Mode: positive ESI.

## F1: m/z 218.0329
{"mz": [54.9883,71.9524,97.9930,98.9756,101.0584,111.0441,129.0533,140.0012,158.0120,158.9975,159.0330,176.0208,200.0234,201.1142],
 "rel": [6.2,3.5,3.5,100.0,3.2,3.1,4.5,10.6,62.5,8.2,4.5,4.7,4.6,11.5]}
Reads as calcium adduct ion (CaC6H12NO5+). Estimated probability 0.62. tR 0.2 min.

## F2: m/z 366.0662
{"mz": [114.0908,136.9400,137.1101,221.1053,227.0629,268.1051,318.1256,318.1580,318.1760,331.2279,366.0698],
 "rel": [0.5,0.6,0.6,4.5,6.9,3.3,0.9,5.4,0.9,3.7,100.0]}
Tentative composition C16H17ClN3O3S+. Estimated probability 0.62. tR 0.5 min.
Peak assignments: 366.0698 precursor; 268.1051 C16H16N2S+•; 221.1053 C12H15NO3+•; 114.0908 C6H12NO+
Possible structures for C16H16ClN3O3S [M+H]+ (probability): Indapamide, CC1Cc2ccccc2N1NC(=O)c1ccc(Cl)c(S(N)(=O)=O)c1, p=0.30; other, p=0.70

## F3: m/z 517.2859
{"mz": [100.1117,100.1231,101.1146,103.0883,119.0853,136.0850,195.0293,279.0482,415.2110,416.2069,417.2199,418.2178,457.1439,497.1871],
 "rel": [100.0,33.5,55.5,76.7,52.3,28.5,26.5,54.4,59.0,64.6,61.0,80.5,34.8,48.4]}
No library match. No formula scored well. Fragments with one fitting formula: 119.0853 C9H11+, 100.1117 C6H14N+. tR 0.8 min.

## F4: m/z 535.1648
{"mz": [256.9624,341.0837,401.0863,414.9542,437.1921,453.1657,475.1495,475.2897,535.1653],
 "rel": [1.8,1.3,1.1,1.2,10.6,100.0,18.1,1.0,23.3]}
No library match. Candidate ion formulas, none certain: C25H33ClNaO9+ 0.08. Precursor loses H3PO4 to 437.1921. tR 0.8 min.

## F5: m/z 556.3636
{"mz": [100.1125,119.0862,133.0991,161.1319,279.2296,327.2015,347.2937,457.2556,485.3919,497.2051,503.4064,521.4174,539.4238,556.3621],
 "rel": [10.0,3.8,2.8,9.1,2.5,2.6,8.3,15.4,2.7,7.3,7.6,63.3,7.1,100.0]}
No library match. No formula scored well. Fragments with one fitting formula: 119.0862 C9H11+, 100.1125 C6H14N+. tR 1.0 min.

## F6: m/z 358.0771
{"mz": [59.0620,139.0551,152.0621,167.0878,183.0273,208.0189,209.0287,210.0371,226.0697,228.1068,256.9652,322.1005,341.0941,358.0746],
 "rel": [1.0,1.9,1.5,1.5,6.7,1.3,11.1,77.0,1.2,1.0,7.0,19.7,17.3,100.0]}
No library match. Candidate ion formulas, none certain: C18H17ClN3OS+ 0.10. Precursor loses HCl to 322.1005. tR 1.0 min.

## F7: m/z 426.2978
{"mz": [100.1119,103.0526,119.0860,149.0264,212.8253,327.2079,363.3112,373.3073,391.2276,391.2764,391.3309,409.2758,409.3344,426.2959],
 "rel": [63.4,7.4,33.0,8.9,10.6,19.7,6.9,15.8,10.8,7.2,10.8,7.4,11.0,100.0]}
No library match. No formula scored well. Fragments with one fitting formula: 119.0860 C9H11+, 100.1119 C6H14N+. tR 1.2 min.

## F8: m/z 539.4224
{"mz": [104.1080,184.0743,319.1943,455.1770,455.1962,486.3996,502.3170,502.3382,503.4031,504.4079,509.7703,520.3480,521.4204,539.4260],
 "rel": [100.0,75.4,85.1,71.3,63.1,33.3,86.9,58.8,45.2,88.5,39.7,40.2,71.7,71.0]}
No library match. No formula scored well. Precursor loses 2 H2O to 503.4031. Fragments with one fitting formula: 104.1080 C5H14NO+. Commonly read as 104.1080 (choline), though other structures fit. tR 1.4 min.

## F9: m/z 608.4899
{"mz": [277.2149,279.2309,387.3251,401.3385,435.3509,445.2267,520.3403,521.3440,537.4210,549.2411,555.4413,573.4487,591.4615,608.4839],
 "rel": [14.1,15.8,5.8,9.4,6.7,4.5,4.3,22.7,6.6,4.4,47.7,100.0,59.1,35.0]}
Ion C36H66NO6+, likely [M+NH4]+ of C36H62O6; structure open. Estimated probability 0.83. tR 1.4 min.
Peak assignments: 608.4839 precursor; 591.4615 C36H63O6+; 573.4487 C36H61O5+; 555.4413 C36H59O4+; 401.3385 C27H45O2+; 387.3251 C26H43O2+; 279.2309 C18H31O2+; 277.2149 C18H29O2+

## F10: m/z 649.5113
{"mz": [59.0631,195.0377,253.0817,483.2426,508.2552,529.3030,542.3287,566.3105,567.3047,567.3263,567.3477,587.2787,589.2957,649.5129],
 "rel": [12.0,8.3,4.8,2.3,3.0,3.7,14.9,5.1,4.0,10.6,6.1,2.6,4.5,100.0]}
Composition C38H69N2O6+; not identified further. This ion alone may not settle the call. tR 1.4 min.

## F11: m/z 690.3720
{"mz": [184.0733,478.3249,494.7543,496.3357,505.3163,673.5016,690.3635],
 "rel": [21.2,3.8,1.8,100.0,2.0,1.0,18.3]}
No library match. Candidate ion formulas, none certain: C30H62NO12P2+ 0.18. tR 1.6 min.

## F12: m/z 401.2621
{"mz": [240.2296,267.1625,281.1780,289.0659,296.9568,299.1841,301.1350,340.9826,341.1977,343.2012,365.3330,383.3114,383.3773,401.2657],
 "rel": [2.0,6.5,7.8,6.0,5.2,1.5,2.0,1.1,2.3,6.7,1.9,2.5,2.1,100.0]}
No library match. Candidate ion formulas, none certain: C20H37N2O6+ 0.10. tR 1.9 min.

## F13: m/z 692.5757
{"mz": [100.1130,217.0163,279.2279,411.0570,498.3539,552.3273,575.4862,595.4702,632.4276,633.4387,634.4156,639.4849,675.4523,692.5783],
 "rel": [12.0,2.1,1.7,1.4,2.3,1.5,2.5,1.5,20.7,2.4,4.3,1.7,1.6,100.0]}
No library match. No formula scored well. Fragments with one fitting formula: 100.1130 C6H14N+. tR 1.9 min.

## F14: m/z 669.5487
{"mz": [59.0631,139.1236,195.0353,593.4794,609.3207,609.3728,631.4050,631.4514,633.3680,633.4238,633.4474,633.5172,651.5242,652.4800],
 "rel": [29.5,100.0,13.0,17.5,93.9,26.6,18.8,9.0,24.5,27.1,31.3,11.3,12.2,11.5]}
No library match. No formula scored well. Fragments with one fitting formula: 139.1236 C8H15N2+. tR 2.2 min.

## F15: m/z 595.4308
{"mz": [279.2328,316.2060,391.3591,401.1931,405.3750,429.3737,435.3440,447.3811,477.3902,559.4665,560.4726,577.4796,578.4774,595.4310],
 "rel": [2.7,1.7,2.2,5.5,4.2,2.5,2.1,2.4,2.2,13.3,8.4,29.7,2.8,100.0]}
Tentative composition C36H60NaO5+. This ion alone may not settle the call. tR 2.4 min.

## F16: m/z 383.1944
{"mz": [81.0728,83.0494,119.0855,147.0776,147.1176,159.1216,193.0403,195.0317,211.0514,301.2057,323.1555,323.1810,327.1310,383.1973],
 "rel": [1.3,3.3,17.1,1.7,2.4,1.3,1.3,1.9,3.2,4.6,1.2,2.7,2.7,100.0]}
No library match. Candidate ion formulas, none certain: C22H27N2O4+ 0.46. Fragments with one fitting formula: 147.1176 C11H15+, 119.0855 C9H11+. tR 2.4 min.

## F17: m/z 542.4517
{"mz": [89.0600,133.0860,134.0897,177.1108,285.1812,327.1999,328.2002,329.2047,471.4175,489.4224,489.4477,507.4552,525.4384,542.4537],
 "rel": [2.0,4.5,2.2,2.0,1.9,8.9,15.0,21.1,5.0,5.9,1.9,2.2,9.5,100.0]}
Tentative composition C28H62NO8+. What was isolated is the M+2 isotope of that ion. tR 2.5 min.

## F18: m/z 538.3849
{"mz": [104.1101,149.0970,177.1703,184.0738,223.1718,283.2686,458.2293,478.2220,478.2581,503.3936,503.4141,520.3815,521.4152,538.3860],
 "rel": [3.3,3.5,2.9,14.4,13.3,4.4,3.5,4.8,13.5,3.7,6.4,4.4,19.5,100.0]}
Ion C27H57NO7P+, likely [M+H]+ of C27H56NO7P; structure open. tR 3.0 min.

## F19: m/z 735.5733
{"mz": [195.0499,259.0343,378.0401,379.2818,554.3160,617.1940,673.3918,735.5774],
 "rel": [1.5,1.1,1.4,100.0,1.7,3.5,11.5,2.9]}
Tentative composition C42H80NaO8+. This scan alone may not settle the call. Estimated probability 0.65. tR 3.1 min.

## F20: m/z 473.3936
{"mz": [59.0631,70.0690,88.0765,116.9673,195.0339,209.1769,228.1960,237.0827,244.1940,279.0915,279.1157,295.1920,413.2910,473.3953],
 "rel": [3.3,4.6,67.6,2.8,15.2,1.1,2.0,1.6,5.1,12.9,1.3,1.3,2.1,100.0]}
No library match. Candidate ion formulas, none certain: C26H53N2O5+ 0.15. Fragments with one fitting formula: 88.0765 C4H10NO+. tR 3.1 min.

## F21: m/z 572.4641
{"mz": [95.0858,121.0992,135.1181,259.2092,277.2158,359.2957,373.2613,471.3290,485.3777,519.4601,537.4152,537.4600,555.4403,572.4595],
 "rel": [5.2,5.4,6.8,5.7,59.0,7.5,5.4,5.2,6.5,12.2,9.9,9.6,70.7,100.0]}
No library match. Candidate ion formulas, none certain: C34H63NNaO4+ 0.12. Precursor loses NH3 to 555.4403. Fragments with one fitting formula: 135.1181 C10H15+, 95.0858 C7H11+. tR 3.1 min.

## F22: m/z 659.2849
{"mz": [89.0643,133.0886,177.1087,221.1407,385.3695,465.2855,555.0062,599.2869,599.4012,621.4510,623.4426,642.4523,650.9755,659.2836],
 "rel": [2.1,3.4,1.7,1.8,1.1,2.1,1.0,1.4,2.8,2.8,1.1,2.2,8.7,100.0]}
Tentative composition C33H50NaO8P2+. This ion alone may not settle the call. tR 3.5 min.

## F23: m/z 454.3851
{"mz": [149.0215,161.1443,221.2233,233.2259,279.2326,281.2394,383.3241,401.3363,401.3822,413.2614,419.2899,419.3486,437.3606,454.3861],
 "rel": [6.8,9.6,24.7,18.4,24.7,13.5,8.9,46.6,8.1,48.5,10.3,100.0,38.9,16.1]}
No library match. No formula scored well. Precursor loses NH3 to 437.3606, H2O + NH3 to 419.3486. tR 3.7 min.

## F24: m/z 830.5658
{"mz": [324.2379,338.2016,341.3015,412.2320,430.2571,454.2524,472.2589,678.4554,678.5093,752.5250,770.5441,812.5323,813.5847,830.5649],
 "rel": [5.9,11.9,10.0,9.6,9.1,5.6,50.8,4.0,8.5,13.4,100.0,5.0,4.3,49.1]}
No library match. No formula scored well. Precursor loses C2H4O2 to 770.5441, C6H6 to 752.5250. tR 3.8 min.

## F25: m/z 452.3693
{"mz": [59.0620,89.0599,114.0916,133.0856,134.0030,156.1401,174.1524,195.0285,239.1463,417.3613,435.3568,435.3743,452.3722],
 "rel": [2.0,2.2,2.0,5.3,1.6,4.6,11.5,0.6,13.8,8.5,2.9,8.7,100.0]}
Composition C25H51NNaO4+; not identified further. This ion alone may not settle the call. tR 4.4 min.

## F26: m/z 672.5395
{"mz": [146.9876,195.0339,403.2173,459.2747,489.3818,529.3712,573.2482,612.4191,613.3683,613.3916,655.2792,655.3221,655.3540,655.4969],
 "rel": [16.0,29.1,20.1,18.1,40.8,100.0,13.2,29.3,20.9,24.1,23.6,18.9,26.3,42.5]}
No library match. Candidate ion formulas, none certain: C38H74NO8+ 0.36. tR 4.5 min.

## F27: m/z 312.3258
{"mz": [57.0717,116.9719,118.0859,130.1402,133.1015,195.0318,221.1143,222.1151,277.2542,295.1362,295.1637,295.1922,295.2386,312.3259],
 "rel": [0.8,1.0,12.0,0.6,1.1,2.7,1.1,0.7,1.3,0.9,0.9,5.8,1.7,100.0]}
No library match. No formula scored well. tR 4.5 min.

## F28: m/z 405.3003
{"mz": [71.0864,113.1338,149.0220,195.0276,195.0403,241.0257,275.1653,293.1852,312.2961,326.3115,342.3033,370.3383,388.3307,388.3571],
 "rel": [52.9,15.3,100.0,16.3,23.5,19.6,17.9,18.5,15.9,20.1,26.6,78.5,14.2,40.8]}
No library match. No formula scored well. Fragments with one fitting formula: 113.1338 C8H17+, 71.0864 C5H11+. tR 4.5 min.

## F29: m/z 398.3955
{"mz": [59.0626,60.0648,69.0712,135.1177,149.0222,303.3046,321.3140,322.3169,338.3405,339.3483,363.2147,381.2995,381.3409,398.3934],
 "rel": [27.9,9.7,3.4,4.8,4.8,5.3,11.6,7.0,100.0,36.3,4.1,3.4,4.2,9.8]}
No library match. Candidate ion formulas, none certain: C25H52NO2+ 0.44. tR 4.6 min.

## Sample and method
Organism or sample type: Homo sapiens
Study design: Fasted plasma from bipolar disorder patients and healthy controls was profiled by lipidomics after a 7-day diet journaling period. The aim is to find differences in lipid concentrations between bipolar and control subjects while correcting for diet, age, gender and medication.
Material: fasted plasma
Clinical group: bipolar disorder (type I)
Method: positive mode QTOF
Dataset: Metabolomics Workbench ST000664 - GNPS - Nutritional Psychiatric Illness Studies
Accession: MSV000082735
